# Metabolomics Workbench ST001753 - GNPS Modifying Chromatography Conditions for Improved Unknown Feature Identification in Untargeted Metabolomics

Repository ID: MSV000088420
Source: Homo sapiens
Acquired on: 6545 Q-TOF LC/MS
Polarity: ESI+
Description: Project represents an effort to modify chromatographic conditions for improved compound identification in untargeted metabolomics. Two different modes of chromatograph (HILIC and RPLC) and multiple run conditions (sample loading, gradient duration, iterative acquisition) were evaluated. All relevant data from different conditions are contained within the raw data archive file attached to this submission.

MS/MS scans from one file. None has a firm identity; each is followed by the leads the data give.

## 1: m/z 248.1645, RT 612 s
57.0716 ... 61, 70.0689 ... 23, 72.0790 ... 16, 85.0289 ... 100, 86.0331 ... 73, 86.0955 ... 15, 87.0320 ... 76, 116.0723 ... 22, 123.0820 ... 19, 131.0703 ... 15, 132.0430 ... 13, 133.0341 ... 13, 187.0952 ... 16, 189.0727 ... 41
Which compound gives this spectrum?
Likely formula C15H21NO2 ([M+H]+, ion C15H22NO2+). Some main peaks are unassigned, so the spectrum may be mixed.

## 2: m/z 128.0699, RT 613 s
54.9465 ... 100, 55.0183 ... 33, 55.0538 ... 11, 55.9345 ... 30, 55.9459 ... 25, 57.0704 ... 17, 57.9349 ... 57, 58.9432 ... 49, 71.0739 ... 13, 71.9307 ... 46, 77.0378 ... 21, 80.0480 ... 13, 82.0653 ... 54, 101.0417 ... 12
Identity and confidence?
Mass differences fit CH2O2 to 82.0653. Low-mass fragments fit 82.0653 C5H8N+, 57.0704 C4H9+, 55.0538 C4H7+, 55.0183 C3H3O+. Formula: undetermined. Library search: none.

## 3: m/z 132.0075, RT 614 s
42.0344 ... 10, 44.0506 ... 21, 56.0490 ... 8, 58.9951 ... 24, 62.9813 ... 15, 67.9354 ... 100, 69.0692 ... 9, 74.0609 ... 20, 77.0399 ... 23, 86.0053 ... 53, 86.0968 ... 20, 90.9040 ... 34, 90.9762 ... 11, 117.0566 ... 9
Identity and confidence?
Formula: undetermined. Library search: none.

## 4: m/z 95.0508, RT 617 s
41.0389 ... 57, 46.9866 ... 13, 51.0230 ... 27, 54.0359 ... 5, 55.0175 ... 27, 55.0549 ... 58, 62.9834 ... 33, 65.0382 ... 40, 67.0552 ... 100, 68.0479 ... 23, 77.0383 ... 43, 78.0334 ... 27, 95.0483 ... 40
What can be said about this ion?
Mass differences fit CO to 67.0552. Low-mass fragments fit 77.0383 C6H5+, 67.0552 C5H7+, 65.0382 C5H5+, 55.0549 C4H7+, 55.0175 C3H3O+, 51.0230 C4H3+, 41.0389 C3H5+. Formula: undetermined. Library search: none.

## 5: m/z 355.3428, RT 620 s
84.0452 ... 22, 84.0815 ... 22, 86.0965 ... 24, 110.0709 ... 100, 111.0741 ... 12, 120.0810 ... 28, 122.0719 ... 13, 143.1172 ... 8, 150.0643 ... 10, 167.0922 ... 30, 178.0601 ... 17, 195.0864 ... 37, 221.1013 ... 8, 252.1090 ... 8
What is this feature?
Low-mass fragments fit 120.0810 C8H10N+, 86.0965 C5H12N+, 84.0815 C5H10N+, 84.0452 C4H6NO+. Commonly read as 120.0810 (phenylalanine immonium), 86.0965 (leucine or isoleucine immonium), 84.0815 (lysine or pipecolate immonium), though other structures fit. Formula: undetermined. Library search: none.

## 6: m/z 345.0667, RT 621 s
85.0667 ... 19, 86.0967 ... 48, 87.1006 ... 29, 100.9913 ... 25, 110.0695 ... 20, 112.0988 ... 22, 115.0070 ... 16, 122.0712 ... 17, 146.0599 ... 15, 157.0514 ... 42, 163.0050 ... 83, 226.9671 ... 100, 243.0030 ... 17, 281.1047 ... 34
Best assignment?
Low-mass fragments fit 86.0967 C5H12N+. Commonly read as 86.0967 (leucine or isoleucine immonium), though other structures fit. Formula: undetermined. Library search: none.

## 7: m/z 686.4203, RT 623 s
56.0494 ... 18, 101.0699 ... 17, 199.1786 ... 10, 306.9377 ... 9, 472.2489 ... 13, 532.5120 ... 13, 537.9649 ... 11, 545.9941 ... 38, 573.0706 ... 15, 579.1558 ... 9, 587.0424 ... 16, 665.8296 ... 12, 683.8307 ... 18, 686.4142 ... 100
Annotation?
Low-mass fragments fit 101.0699 C4H9N2O+, 56.0494 C3H6N+. Formula: undetermined. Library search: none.

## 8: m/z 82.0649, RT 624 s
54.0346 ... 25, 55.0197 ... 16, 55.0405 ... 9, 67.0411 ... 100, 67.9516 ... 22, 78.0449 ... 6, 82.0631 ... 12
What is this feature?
Likely formula C5H7N ([M+H]+, ion C5H8N+).
Ranked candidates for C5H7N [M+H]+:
  2-ethylcycloprop-2-en-1-imine, CCc1cc1=N (4%)
  3-ethylazete, CCC1=CN=C1 (4%)
  pent-2-enenitrile, CCC=CC#N (4%)
  none of these (88%)
Peak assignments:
  m/z 54.0346 C3H4N+ (C2H4 lost)
